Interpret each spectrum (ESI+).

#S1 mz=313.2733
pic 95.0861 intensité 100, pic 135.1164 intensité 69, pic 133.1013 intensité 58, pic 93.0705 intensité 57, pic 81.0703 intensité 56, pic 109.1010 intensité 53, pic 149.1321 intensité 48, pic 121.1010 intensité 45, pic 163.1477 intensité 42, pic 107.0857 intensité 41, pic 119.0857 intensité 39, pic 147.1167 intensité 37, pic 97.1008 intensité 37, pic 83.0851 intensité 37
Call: Best ion formula, uncertain: C19H37O3+. RT 458 s.

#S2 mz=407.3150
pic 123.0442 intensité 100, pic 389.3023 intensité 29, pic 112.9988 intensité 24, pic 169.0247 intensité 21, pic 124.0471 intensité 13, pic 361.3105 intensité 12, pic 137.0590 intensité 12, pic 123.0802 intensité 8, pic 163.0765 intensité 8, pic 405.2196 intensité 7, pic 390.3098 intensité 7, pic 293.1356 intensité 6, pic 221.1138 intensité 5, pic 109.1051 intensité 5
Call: Precursor loses CH2O2 to 361.3105. Ion C25H43O4+, likely [M+H]+ of C25H42O4; structure open. A better scan would help confirm this. RT 461 s.

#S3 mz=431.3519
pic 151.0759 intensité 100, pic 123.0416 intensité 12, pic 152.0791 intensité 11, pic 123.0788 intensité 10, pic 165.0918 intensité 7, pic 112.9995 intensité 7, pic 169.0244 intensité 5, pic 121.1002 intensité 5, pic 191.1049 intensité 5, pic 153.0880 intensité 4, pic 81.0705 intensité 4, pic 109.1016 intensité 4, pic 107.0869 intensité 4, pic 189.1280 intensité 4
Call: Best ion formula, uncertain: C28H47O3+. A better scan would help confirm this. RT 465 s.

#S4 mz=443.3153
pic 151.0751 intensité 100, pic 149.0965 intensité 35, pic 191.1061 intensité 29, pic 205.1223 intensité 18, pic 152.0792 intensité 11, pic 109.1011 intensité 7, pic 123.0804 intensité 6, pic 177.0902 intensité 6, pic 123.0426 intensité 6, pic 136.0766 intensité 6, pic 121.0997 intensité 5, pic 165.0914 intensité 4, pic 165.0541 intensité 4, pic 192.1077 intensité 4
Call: Tentatively CC(=CCCC1(C)CCc2c(C)c(O)cc(C)c2O1)CCC=C(C)CCCC(C)C(=O)O or a related isomer (C28H42O4, [M+H]+). RT 467 s.
Candidates for C28H42O4 [M+H]+, with the chance of each: CC(=CCCC1(C)CCc2c(C)c(O)cc(C)c2O1)CCC=C(C)CCCC(C)C(=O)O 0.08; COc1cc(C)c2c(c1)CCC(C)(CCC=C(C)CCC=C(C)CCCC(C)C(=O)O)O2 0.08; CC(=CCCC1(C)CCc2cc(O)c(C)c(C)c2O1)CCC=C(C)CCCC(C)C(=O)O (in silico) 0.07; COC(=O)C(C)CCCC(C)=CCCC(C)=CCCC1(C)CCc2cc(O)cc(C)c2O1 0.04; something else 0.73

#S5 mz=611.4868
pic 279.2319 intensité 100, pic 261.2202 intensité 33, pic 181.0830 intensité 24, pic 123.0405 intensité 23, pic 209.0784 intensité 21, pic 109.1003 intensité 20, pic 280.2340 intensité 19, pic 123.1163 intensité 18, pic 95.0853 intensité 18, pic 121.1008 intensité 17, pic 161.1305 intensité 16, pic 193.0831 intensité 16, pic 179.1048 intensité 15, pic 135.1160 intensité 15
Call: By mass alone: 121.1008 C9H13+, 95.0853 C7H11+. RT 467 s.

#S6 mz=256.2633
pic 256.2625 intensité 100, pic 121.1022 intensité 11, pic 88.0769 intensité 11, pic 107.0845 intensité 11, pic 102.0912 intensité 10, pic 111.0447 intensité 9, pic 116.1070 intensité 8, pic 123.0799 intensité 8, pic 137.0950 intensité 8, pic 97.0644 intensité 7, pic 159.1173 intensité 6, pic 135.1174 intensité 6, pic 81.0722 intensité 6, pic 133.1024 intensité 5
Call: Assigned ions: 121.1022 C9H13+, 88.0769 C4H10NO+. Ion C16H34NO+, likely [M+H]+ of C16H33NO; structure open. RT 470 s.

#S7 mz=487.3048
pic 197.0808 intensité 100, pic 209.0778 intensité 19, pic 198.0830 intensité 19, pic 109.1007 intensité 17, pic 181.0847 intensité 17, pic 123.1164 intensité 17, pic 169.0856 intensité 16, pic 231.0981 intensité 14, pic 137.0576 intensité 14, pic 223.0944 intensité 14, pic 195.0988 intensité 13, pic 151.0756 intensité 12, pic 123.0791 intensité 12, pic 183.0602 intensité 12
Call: Best ion formula, uncertain: C29H43O6+. A better scan would help confirm this. RT 473 s.

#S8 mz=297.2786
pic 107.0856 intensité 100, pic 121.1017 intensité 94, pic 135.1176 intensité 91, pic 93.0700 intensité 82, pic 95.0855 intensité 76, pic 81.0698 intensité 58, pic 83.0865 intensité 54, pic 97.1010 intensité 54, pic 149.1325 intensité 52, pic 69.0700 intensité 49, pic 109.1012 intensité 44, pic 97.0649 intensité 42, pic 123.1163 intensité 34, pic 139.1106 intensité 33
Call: Fragments: 121.1017 C9H13+, 107.0856 C8H11+. Ion C19H37O2+, likely [M+H]+ of C19H36O2; structure open. Likely class: Fatty Acyls. RT 486 s.

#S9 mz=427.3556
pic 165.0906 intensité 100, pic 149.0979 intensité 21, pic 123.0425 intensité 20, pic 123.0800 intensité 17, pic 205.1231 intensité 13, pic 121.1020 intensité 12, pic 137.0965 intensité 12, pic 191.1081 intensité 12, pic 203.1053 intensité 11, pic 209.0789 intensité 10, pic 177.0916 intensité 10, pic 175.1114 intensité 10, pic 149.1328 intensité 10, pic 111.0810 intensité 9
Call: Best ion formula, uncertain: C29H47O2+. RT 493 s.

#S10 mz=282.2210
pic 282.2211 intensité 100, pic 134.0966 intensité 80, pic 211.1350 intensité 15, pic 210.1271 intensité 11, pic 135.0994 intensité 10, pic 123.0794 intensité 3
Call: Fragments: 210.1271 C15H16N+, 134.0966 C9H12N+. Tentatively N-phenyl-4-(2,4,4-trimethylpentan-2-yl)aniline, CC(C)(C)CC(C)(C)c1ccc(Nc2ccccc2)cc1 (C20H27N, [M+H]+). RT 495 s.
Candidates for C20H27N [M+H]+, with the chance of each: N-phenyl-4-(2,4,4-trimethylpentan-2-yl)aniline, CC(C)(C)CC(C)(C)c1ccc(Nc2ccccc2)cc1 0.56; DBDPA, CC(C)(C)c1ccc(Nc2ccc(C(C)(C)C)cc2)cc1 0.10; 4-(2-methylheptan-2-yl)-N-phenylaniline, CCCCCC(C)(C)c1ccc(Nc2ccccc2)cc1 0.06; something else 0.28

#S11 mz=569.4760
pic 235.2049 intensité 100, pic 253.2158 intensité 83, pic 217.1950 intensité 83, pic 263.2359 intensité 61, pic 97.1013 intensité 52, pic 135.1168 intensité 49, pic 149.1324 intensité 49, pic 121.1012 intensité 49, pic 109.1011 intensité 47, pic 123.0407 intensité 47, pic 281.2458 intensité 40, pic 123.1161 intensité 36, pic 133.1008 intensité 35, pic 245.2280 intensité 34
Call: Best ion formula, uncertain: C34H65O6+. This ion alone may not settle the call. RT 498 s.

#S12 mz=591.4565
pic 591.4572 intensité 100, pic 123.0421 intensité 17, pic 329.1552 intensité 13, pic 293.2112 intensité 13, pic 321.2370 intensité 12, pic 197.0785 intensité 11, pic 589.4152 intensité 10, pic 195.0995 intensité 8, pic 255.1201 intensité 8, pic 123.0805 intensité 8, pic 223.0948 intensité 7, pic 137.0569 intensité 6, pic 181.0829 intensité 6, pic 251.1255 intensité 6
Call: Best ion formula, uncertain: C34H64NaO6+. A better scan would help confirm this. RT 498 s.
Candidates for C34H64O6 [M+Na]+, with the chance of each: 4,7-di(nonanoyloxy)heptyl nonanoate, CCCCCCCCC(=O)OCCCC(CCCOC(=O)CCCCCCCC)OC(=O)CCCCCCCC 0.10; something else 0.90

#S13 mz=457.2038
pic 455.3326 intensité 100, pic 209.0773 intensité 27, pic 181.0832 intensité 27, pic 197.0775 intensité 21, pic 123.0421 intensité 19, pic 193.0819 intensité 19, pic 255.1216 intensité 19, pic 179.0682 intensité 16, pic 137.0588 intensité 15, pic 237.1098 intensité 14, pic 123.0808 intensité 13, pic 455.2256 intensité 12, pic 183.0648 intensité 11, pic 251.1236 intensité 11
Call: No confident match or formula. RT 503 s.

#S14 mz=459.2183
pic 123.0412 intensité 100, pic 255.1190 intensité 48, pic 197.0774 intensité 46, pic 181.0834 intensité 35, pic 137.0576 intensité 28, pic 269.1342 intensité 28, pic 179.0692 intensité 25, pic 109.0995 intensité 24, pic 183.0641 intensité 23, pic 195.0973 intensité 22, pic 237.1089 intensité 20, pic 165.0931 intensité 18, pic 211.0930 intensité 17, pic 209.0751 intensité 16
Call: Best ion formula, uncertain: C20H36NaO10+. This ion alone may not settle the call. RT 507 s.

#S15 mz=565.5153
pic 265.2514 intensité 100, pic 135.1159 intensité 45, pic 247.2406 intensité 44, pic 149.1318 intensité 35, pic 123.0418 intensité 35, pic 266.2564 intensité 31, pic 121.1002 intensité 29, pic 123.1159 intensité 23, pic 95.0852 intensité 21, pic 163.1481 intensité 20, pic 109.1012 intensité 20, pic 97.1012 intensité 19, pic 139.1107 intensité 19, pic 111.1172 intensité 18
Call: Best ion formula, uncertain: C36H69O4+. A better scan would help confirm this. RT 508 s.

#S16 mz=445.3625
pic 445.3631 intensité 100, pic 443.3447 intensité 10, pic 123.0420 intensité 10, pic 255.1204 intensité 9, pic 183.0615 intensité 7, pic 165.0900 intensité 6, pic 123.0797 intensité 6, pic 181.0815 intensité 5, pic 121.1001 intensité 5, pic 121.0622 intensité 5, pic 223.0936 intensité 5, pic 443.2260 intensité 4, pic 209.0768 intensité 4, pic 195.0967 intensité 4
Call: No annotation. RT 525 s.

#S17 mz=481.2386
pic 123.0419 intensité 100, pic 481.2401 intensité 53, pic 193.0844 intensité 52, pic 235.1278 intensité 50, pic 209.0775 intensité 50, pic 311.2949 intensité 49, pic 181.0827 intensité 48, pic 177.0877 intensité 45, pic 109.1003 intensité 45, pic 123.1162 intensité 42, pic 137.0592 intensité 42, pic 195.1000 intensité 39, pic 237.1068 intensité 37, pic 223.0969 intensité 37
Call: Not annotated. RT 538 s.

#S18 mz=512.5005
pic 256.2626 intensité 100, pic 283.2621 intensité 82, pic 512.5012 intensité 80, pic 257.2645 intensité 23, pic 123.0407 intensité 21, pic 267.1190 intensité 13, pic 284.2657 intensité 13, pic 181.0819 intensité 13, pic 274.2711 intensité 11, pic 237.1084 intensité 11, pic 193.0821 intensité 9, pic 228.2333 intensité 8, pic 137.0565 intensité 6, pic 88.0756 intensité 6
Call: Best ion formula, uncertain: C32H66NO3+. RT 544 s.

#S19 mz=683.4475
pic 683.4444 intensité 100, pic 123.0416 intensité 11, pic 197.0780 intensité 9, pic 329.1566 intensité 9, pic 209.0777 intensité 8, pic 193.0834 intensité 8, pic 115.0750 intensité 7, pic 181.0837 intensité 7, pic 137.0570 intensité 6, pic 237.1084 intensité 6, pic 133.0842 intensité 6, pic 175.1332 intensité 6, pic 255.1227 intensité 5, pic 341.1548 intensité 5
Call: Unassigned. RT 550 s.

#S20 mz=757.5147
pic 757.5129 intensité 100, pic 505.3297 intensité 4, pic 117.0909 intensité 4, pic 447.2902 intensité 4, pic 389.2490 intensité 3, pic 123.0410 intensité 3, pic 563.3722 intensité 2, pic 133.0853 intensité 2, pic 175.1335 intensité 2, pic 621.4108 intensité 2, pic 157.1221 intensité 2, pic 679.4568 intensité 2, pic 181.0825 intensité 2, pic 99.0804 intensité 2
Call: Unassigned. RT 550 s.

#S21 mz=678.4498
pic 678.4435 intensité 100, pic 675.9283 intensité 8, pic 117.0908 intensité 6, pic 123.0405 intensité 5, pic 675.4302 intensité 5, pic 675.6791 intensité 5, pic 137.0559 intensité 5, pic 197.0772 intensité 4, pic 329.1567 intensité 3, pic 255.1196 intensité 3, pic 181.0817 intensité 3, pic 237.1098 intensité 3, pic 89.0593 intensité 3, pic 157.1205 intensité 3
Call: By mass alone: 89.0593 C4H9O2+. Possible markers: 89.0593 (polyethylene glycol unit). RT 572 s.

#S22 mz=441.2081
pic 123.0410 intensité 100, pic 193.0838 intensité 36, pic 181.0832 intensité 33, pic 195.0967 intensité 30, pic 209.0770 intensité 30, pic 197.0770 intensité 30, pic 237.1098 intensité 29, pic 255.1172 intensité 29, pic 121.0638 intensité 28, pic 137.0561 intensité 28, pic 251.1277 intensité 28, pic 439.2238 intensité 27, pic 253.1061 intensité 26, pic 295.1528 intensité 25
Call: Best ion formula, uncertain: C20H34NaO9+. A better scan would help confirm this. RT 576 s.

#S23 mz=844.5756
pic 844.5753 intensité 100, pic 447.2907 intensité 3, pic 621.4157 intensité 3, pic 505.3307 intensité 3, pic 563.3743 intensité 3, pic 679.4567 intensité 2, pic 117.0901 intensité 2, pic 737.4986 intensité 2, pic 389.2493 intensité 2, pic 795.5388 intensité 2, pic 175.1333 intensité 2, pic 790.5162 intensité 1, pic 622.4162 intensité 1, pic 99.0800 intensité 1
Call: No confident match or formula. RT 582 s.

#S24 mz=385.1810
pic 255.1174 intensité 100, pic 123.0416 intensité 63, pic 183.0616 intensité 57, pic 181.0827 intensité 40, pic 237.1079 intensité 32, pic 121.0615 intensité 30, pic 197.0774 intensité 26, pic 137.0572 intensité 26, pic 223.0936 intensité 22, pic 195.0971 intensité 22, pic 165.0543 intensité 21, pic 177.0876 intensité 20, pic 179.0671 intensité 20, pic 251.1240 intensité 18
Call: Not annotated. RT 625 s.

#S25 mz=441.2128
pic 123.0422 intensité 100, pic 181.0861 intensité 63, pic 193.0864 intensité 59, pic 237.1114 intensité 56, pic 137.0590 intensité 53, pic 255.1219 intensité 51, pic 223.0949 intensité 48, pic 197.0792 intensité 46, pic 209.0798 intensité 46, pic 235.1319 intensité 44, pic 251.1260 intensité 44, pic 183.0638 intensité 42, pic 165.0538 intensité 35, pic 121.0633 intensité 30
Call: Unknown. RT 640 s.

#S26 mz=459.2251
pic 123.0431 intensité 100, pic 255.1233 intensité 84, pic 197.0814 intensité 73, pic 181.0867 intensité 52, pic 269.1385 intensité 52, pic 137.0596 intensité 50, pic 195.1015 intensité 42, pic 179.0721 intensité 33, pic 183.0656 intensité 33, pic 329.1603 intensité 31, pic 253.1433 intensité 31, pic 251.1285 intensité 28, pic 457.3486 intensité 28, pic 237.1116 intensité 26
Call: Unknown. RT 655 s.

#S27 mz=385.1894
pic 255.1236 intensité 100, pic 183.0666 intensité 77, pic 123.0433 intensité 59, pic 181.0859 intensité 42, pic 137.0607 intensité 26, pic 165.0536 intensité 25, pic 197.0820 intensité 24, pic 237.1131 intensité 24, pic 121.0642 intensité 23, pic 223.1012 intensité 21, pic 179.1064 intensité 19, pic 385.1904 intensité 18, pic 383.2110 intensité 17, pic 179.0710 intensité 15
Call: Probably not a sample metabolite as such: calcium adduct ion, CaC17H33N2O3S+. RT 659 s.

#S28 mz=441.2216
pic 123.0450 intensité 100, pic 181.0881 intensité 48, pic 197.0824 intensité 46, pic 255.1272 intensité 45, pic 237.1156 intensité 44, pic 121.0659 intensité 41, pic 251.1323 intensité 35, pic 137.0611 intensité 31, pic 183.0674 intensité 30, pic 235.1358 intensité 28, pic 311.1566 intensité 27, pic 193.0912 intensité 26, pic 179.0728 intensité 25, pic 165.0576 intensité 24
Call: By mass alone: 137.0611 C8H9O2+, 123.0450 C7H7O2+, 121.0659 C8H9O+. RT 672 s.

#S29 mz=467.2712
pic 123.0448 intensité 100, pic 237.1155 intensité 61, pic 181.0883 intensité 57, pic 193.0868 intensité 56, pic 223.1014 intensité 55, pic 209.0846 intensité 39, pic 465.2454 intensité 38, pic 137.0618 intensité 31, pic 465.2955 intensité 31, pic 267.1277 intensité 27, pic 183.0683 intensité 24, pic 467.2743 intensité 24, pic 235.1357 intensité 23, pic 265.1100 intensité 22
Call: By mass alone: 123.0448 C7H7O2+. RT 712 s.

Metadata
Species: Mus musculus
Instrument: maXis
Study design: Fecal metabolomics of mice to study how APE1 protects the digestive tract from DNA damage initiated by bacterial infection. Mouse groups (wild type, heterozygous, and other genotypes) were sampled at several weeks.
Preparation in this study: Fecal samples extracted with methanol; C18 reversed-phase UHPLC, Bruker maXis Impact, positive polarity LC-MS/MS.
Extract: methanol
Material: feces
Method: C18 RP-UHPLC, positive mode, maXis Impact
Title: SEED Mouse Fecal
Accession: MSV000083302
